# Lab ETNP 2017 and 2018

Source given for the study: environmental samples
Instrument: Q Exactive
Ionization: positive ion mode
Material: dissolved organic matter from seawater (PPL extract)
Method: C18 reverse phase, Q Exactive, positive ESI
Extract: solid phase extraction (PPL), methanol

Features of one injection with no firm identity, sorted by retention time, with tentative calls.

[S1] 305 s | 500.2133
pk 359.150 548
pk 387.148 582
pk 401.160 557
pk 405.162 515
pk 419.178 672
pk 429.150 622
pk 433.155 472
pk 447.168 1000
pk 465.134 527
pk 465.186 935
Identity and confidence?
Ion formula C23H34NO11+; adduct and structure open.

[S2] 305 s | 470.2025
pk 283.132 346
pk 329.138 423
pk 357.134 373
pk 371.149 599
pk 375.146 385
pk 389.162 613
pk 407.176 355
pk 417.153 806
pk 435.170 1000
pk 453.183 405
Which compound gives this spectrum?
C22H32NO10+; most likely C22H28O10 as [M+NH4]+. No structure assigned.

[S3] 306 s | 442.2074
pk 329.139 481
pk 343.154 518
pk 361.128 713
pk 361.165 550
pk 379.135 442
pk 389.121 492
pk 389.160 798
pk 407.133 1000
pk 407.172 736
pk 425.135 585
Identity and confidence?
C21H32NO9+; most likely C21H28O9 as [M+NH4]+. No structure assigned.
Assigned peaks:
- 329.139 = C19H21O5+
- 343.154 = C20H23O5+
- 361.128 = C19H21O7+
- 361.165 = C20H25O6+
- 389.160 = C21H25O7+
